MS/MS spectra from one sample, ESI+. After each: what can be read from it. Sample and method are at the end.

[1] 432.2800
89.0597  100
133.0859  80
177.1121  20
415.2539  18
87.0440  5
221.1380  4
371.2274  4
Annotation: Likely Nonaethylene glycol, OCCOCCOCCOCCOCCOCCOCCOCCOCCO (C18H38O10, [M+NH4]+). Likely class: Organooxygen compounds. It comes off at 199 s.
Structure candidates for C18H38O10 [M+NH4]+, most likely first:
0.88 Nonaethylene glycol, OCCOCCOCCOCCOCCOCCOCCOCCOCCO
0.12 something else
Peak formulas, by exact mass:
87.0440 C4H7O2+
89.0597 C4H9O2+
133.0859 C6H13O3+
177.1121 C8H17O4+
221.1380 C10H21O5+
371.2274 C16H35O9+ (loss of C2H7NO)
415.2539 C18H39O10+ (loss of NH3)

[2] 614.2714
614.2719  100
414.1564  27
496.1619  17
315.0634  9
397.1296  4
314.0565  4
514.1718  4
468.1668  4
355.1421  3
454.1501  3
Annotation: No formula scored well. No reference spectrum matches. It comes off at 156 s.

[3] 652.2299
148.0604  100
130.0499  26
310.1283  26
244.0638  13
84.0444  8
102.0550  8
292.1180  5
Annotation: Small ions: 148.0604 C5H10NO4+, 130.0499 C5H8NO3+, 102.0550 C4H8NO2+, 84.0444 C4H6NO+. No formula scored well. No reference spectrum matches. It comes off at 128 s.

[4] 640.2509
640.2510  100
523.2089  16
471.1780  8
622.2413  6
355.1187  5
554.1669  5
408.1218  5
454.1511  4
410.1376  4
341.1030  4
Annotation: Neutral losses: H2O to 622.2413. No formula scored well. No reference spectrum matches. It comes off at 194 s.

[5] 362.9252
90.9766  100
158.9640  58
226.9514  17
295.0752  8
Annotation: Probably not a sample metabolite as such: salt cluster ion, C5H5O10Na6+. It comes off at 116 s.

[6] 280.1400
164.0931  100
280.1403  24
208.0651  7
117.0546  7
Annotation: [M+H]+ of C12H17N5O3; best candidate, uncertain: N6-Ethyl-deoxyadenosine, CCNc1ncnc2c1ncn2C1CC(O)C(CO)O1. Likely class: Purine nucleosides. It comes off at 190 s.
Structure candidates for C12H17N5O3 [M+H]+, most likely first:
0.51 N6-Ethyl-deoxyadenosine, CCNc1ncnc2c1ncn2C1CC(O)C(CO)O1
0.49 something else
Peak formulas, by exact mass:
117.0546 C5H9O3+ (loss of C7H9N5)
164.0931 C7H10N5+ (loss of C5H8O3)
280.1403 precursor

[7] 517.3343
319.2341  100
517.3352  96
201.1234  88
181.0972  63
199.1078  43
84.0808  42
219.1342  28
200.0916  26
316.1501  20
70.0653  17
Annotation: [M+H]+ of C23H44N6O7; a weak lead is abloxime / IC202C, NCCCCCN(O)C(=O)CCC(=O)NCCCCCN(O)C(=O)CCC(=O)NCCCCC=NO or something close to it. It comes off at 192 s.
Structure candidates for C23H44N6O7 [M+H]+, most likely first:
0.20 abloxime / IC202C, NCCCCCN(O)C(=O)CCC(=O)NCCCCCN(O)C(=O)CCC(=O)NCCCCC=NO
0.80 something else
Peak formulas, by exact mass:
70.0653 C4H8N+
84.0808 C5H10N+
181.0972 C9H13N2O2+
199.1078 C9H15N2O3+
200.0916 C9H14NO4+
201.1234 C9H17N2O3+
219.1342 C9H19N2O4+
316.1501 C13H22N3O6+
319.2341 C14H31N4O4+ (loss of C9H14N2O3)
517.3352 precursor

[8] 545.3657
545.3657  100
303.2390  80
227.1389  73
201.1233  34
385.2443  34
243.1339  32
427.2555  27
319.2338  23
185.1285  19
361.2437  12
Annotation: [M+H]+ of C25H48N6O7; a weak lead is CC(=O)N(O)CCCCCNC(=O)CCC(=O)NCCCCCNC(=O)CCC(=O)N(O)CCCCCN or something close to it. Likely class: Fatty Acyls. It comes off at 189 s.
Structure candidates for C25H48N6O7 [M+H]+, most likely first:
0.15 CC(=O)N(O)CCCCCNC(=O)CCC(=O)N(O)CCCCCNC(=O)CCC(=O)NCCCCCN
0.08 CC(=O)NCCCCCNC(=O)CCC(=O)N(O)CCCCCNC(=O)CCC(=O)N(O)CCCCCN
0.05 CC(=O)N(O)CCCCCNC(=O)CCC(=O)NCCCCCNC(=O)CCC(=O)N(O)CCCCCN
0.72 something else
Peak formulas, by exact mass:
185.1285 C9H17N2O2+
201.1233 C9H17N2O3+
227.1389 C11H19N2O3+
243.1339 C11H19N2O4+
303.2390 C14H31N4O3+
319.2338 C14H31N4O4+
361.2437 C16H33N4O5+ (loss of C9H16N2O2)
385.2443 C18H33N4O5+ (loss of C7H16N2O2)
427.2555 C20H35N4O6+ (loss of C5H14N2O)
545.3657 precursor

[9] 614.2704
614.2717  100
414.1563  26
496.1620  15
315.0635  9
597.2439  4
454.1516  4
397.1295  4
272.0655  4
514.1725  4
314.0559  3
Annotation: Neutral losses: NH3 to 597.2439. No formula scored well. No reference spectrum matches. It comes off at 135 s.

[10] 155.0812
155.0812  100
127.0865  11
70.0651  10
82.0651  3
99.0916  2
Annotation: [M+H]+ of C7H10N2O2; a weak lead is Cyclo-prolylglycine, O=C1NCC(=O)N2CCCC12 or something close to it. Likely class: Carboxylic acids and derivatives. It comes off at 186 s.
Structure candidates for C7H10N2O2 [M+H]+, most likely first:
0.66 Cyclo-prolylglycine, O=C1NCC(=O)N2CCCC12
0.34 something else
Peak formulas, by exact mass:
70.0651 C4H8N+ (loss of C3H3NO2)
82.0651 C5H8N+ (loss of C2H3NO2)
99.0916 C5H11N2+ (loss of C2O2)
127.0865 C6H11N2O+ (loss of CO)
155.0812 precursor

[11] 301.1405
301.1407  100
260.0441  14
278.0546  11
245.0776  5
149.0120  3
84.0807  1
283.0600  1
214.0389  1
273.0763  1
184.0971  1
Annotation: Neutral losses: C4H8 to 245.0776. Small ions: 84.0807 C5H10N+. No formula scored well. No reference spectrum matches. It comes off at 151 s.

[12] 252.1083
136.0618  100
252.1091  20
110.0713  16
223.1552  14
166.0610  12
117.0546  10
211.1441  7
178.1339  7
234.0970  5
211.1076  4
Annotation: [M+H]+ of C10H13N5O3; best candidate, uncertain: Deoxyadenosine, Nc1ncnc2c1ncn2C1CC(O)C(CO)O1. It comes off at 135 s.
Structure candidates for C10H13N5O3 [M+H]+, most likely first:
0.52 Deoxyadenosine, Nc1ncnc2c1ncn2C1CC(O)C(CO)O1
0.05 5'-deoxyadenosine, CC1OC(n2cnc3c(N)ncnc32)C(O)C1O
0.43 something else
Peak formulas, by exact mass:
110.0713 C5H8N3+ (loss of C5H6N2O3)
117.0546 C5H9O3+ (loss of C5H5N5)
136.0618 C5H6N5+ (loss of C5H8O3)
166.0610 C7H8N3O2+ (loss of C3H6N2O)
252.1091 precursor

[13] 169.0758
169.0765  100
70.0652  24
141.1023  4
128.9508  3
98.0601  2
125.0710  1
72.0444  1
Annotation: The ion is C11H9N2+. It comes off at 198 s.

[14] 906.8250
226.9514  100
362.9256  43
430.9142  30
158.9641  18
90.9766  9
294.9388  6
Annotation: Probably not a sample metabolite as such: salt cluster ion, C13H13O26Na14+. It comes off at 114 s.

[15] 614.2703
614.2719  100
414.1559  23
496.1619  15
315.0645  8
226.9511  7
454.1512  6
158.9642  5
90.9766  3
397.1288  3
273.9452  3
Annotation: No formula scored well. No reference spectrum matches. It comes off at 115 s.

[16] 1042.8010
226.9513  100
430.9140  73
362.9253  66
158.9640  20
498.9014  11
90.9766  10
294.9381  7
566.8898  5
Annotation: Probably not a sample metabolite as such: salt cluster ion, C15H11O26F6Na14+. It comes off at 115 s.

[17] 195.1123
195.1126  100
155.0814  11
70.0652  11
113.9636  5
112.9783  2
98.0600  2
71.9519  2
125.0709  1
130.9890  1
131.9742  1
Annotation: Ion C10H15N2O2+, likely [M+H]+ of C10H14N2O2; structure open. Likely class: Carboxylic acids and derivatives. It comes off at 215 s.
Structure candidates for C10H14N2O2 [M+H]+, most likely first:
0.27 O=C1C2CCCN2C(=O)C2CCCN12
0.15 C=CCC1NC(=O)C2CCCN2C1=O
0.07 C=CCN1CC(=O)N2CCCC2C1=O
0.03 CC(C)=C1NC(=O)C2CCCN2C1=O (in silico)
0.48 something else
Peak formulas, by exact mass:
70.0652 C4H8N+ (loss of C6H7NO2)
98.0600 C5H8NO+ (loss of C5H7NO)
125.0709 C6H9N2O+ (loss of C4H6O)
155.0814 C7H11N2O2+ (loss of C3H4)
195.1126 precursor

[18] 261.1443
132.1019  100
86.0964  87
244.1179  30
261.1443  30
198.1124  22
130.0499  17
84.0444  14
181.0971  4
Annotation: [M+H]+ of C11H20N2O5; a weak lead is 2-[[(4S)-4-amino-4-carboxybutanoyl]amino]hexanoic acid, CCCCC(NC(=O)CCC(N)C(=O)O)C(=O)O or something close to it. Likely class: Carboxylic acids and derivatives. It comes off at 191 s.
Structure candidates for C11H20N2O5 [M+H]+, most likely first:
0.30 gamma-Glutamylleucine, CC(C)CC(NC(=O)CCC(N)C(=O)O)C(=O)O
0.15 gamma-Glu-Ile, CCC(C)C(NC(=O)CCC(N)C(=O)O)C(=O)O
0.08 2-[[(4S)-4-amino-4-carboxybutanoyl]amino]hexanoic acid, CCCCC(NC(=O)CCC(N)C(=O)O)C(=O)O
0.47 something else
Peak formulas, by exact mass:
84.0444 C4H6NO+ (loss of C7H15NO4)
86.0964 C5H12N+ (loss of C6H9NO5)
130.0499 C5H8NO3+ (loss of C6H13NO2)
132.1019 C6H14NO2+ (loss of C5H7NO3)
181.0971 C9H13N2O2+ (loss of C2H8O3)
198.1124 C10H16NO3+ (loss of CH5NO2)
244.1179 C11H18NO5+ (loss of NH3)
261.1443 precursor

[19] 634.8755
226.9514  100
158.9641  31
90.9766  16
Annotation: Reads as inorganic or metal-containing ion. It comes off at 114 s.

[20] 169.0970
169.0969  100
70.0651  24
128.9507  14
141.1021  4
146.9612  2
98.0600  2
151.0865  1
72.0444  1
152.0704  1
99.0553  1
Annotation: [M+H]+ of C8H12N2O2; a weak lead is Cyclo(-Ala-Pro), CC1N=C(O)C2CCCN2C1=O or something close to it. Likely class: Carboxylic acids and derivatives. It comes off at 155 s.
Structure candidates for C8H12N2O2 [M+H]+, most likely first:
0.46 Cyclo(-Ala-Pro), CC1N=C(O)C2CCCN2C1=O
0.03 CC1C(=O)NC(=O)C2CCCN12
0.51 something else
Peak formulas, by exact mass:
70.0651 C4H8N+ (loss of C4H5NO2)
72.0444 C3H6NO+ (loss of C5H7NO)
98.0600 C5H8NO+ (loss of C3H5NO)
99.0553 C4H7N2O+ (loss of C4H6O)
141.1021 C7H13N2O+ (loss of CO)
151.0865 C8H11N2O+ (loss of H2O)
152.0704 C8H10NO2+ (loss of NH3)
169.0969 precursor

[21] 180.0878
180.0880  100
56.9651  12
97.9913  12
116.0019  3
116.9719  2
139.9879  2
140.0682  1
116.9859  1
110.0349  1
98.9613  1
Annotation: Best ion formula, uncertain: C7H10N5O+. This spectrum alone may not be enough to confirm it. It comes off at 143 s.

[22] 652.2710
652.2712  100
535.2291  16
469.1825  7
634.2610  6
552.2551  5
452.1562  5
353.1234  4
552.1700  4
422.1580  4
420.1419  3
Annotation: Neutral losses: H2O to 634.2610. No formula scored well. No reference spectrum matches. It comes off at 201 s.

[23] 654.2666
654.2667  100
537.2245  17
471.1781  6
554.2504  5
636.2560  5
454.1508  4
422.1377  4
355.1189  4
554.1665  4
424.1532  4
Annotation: Neutral losses: H2O to 636.2560. No formula scored well. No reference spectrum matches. It comes off at 198 s.

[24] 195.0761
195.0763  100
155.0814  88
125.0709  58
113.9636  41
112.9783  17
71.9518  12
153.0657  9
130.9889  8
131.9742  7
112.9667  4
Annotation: Best ion formula, uncertain: C9H11N2O3+. It comes off at 164 s.
Peak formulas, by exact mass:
125.0709 C6H9N2O+ (loss of C3H2O2)
153.0657 C7H9N2O2+ (loss of C2H2O)
195.0763 precursor

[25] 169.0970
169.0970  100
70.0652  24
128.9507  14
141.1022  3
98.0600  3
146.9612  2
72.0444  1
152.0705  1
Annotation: [M+H]+ of C8H12N2O2; a weak lead is Cyclo(-Ala-Pro), CC1N=C(O)C2CCCN2C1=O or something close to it. Likely class: Carboxylic acids and derivatives. It comes off at 175 s.
Structure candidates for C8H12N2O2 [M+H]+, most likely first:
0.47 Cyclo(-Ala-Pro), CC1N=C(O)C2CCCN2C1=O
0.03 CC1C(=O)NC(=O)C2CCCN12
0.50 something else
Peak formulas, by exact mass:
70.0652 C4H8N+ (loss of C4H5NO2)
72.0444 C3H6NO+ (loss of C5H7NO)
98.0600 C5H8NO+ (loss of C3H5NO)
141.1022 C7H13N2O+ (loss of CO)
152.0705 C8H10NO2+ (loss of NH3)
169.0970 precursor

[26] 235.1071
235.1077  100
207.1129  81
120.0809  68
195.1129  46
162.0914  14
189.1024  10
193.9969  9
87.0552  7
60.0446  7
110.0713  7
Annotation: [M+H]+ of C12H14N2O3; a weak lead is CYCLO(-PHE-SER), O=C1NC(Cc2ccccc2)C(=O)NC1CO or something close to it. Likely class: Carboxylic acids and derivatives. It comes off at 207 s.
Structure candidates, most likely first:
0.59 CYCLO(-PHE-SER), O=C1NC(Cc2ccccc2)C(=O)NC1CO as [M+H]+
0.06 Ser-phe, NC(CO)C(=O)NC(Cc1ccccc1)C(=O)O as [M+H-H2O]+
0.35 something else
Peak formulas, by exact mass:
60.0446 C2H6NO+ (loss of C10H9NO2)
87.0552 C3H7N2O+ (loss of C9H8O2)
120.0809 C8H10N+ (loss of C4H5NO3)
162.0914 C10H12NO+ (loss of C2H3NO2)
189.1024 C11H13N2O+ (loss of CH2O2)
207.1129 C11H15N2O2+ (loss of CO)
235.1077 precursor

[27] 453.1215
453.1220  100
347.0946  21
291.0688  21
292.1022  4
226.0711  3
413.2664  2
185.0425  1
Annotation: Ion C15H26NaO14+, likely [M+Na]+ of C15H26O14; structure open. A better scan would help confirm this. It comes off at 143 s.
Peak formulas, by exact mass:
185.0425 C6H10NaO5+
291.0688 C9H16NaO9+ (loss of C6H10O5)
347.0946 C12H20NaO10+ (loss of C3H6O4)
453.1220 precursor

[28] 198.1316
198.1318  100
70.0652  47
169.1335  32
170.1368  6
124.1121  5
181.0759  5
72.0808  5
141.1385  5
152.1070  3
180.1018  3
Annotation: Small ions: 124.1121 C8H14N+, 72.0808 C4H10N+, 70.0652 C4H8N+. No formula scored well. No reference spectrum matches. It comes off at 207 s.

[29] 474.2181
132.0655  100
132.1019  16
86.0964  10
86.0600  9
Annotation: Small ions: 132.1019 C6H14NO2+, 132.0655 C5H10NO3+, 86.0964 C5H12N+, 86.0600 C4H8NO+. Tentative formulas, best first: C18H36NO13+ (93% of fragment height). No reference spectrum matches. It comes off at 141 s.

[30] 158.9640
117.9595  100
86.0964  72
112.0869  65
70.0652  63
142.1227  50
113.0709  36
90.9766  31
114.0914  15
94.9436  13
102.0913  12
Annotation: Reads as inorganic or metal-containing ion. A better scan would help confirm this. It comes off at 122 s.

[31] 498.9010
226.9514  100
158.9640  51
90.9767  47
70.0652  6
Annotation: Probably not a sample metabolite as such: salt cluster ion, C7H3O10F6Na6+. It comes off at 113 s.

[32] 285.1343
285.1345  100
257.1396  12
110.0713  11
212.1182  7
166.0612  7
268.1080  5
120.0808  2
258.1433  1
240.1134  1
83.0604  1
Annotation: [M+H]+ of C15H16N4O2; a weak lead is CYCLO(-HIS-PHE), O=C1NC(Cc2cnc[nH]2)C(=O)NC1Cc1ccccc1 or something close to it. Likely class: Carboxylic acids and derivatives. It comes off at 188 s.
Structure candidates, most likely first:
0.64 CYCLO(-HIS-PHE), O=C1NC(Cc2cnc[nH]2)C(=O)NC1Cc1ccccc1 as [M+H]+
0.07 Phe-his, NC(Cc1ccccc1)C(=O)NC(Cc1cnc[nH]1)C(=O)O as [M+H-H2O]+
0.29 something else
Peak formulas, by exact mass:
83.0604 C4H7N2+
110.0713 C5H8N3+ (loss of C10H9NO2)
120.0808 C8H10N+ (loss of C7H7N3O2)
166.0612 C7H8N3O2+ (loss of C8H9N)
212.1182 C13H14N3+ (loss of C2H3NO2)
240.1134 C14H14N3O+ (loss of CH3NO)
257.1396 C14H17N4O+ (loss of CO)
268.1080 C15H14N3O2+ (loss of NH3)
285.1345 precursor

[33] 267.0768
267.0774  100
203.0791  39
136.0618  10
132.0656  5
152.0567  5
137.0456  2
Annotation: [M+Na]+ of C10H16N2O3S; a weak lead is Cyclo(L-Pro-OMet), C[S+]([O-])CCC1NC(=O)C2CCCN2C1=O or something close to it. Likely class: Carboxylic acids and derivatives. Another ion of the same compound would help confirm this. It comes off at 149 s.
Peak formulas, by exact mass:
132.0656 C5H10NO3+ (loss of C5H6NNaS)
203.0791 C9H12N2NaO2+ (loss of CH4OS)
267.0774 precursor

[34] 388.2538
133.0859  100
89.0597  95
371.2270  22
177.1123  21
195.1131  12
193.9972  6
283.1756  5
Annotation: Likely Octaethylene glycol, OCCOCCOCCOCCOCCOCCOCCOCCO (C16H34O9, [M+NH4]+). Likely class: Organooxygen compounds. It comes off at 195 s.
Structure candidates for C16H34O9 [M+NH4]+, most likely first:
0.88 Octaethylene glycol, OCCOCCOCCOCCOCCOCCOCCOCCO
0.12 something else
Peak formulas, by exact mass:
89.0597 C4H9O2+
133.0859 C6H13O3+
177.1123 C8H17O4+
283.1756 C12H27O7+ (loss of C4H11NO2)
371.2270 C16H35O9+ (loss of NH3)

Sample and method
Species: Micromonospora chokoriensis
Instrument: Q Exactive
Method: Q Exactive
Medium: A1 agar
Extract: Bligh and Dyer extraction, lower layer, methanol reconstituted
Title: Micromonospora DesFerrioxamines
Tags: Micromonospora, Desferrioxamine, Ferrioxamine
